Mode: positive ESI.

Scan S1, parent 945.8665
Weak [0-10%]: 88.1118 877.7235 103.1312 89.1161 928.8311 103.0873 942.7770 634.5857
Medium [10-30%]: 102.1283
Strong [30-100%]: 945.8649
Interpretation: By mass alone: 102.1283 C6H16N+, 88.1118 C5H14N+. No formula scored well. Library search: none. RT 10.3 min.

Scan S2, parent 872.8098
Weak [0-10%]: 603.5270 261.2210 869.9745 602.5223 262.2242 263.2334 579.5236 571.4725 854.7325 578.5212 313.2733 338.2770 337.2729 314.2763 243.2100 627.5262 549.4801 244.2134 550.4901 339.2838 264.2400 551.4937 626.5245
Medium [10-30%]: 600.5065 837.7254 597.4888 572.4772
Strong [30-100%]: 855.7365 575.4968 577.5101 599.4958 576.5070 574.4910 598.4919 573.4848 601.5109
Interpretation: Tentative composition C56H106NO5+. This ion alone may not settle the call. RT 10.1 min.

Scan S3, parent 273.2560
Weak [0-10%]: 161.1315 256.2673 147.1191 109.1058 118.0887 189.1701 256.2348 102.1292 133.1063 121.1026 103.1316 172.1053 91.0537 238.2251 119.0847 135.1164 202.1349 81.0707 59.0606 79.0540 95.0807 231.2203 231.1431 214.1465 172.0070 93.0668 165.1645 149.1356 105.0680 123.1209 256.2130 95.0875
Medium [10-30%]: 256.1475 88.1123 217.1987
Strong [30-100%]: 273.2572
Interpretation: By mass alone: 165.1645 C12H21+, 161.1315 C12H17+, 135.1164 C10H15+, 119.0847 C9H11+, 91.0537 C7H7+, 81.0707 C6H9+, 79.0540 C6H7+, 59.0606 C2H7N2+. Possible markers: 91.0537 (benzyl or tropylium). No formula scored well. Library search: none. RT 11.0 min.

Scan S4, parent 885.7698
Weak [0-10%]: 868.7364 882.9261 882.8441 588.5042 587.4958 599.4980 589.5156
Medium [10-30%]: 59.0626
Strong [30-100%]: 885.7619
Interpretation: Tentative composition C55H101N2O6+. This ion alone may not settle the call. RT 10.0 min.

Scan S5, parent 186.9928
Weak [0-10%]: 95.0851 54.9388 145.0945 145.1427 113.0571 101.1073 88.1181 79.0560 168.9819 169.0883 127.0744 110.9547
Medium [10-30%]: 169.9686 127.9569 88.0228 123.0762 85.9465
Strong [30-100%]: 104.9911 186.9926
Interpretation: No formula scored well. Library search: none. RT 11.7 min.

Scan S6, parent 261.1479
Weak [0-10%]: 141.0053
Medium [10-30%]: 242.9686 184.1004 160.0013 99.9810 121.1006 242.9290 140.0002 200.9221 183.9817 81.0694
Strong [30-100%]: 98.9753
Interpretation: By mass alone: 121.1006 C9H13+, 81.0694 C6H9+. No formula scored well. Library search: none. RT 11.2 min.

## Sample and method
Species: Homo sapiens
Material: serum
Treatment: subcutaneous leptin
Clinical group: fatty liver disease (NAFLD)
Time: 1 month
Method: positive mode QTOF
Study: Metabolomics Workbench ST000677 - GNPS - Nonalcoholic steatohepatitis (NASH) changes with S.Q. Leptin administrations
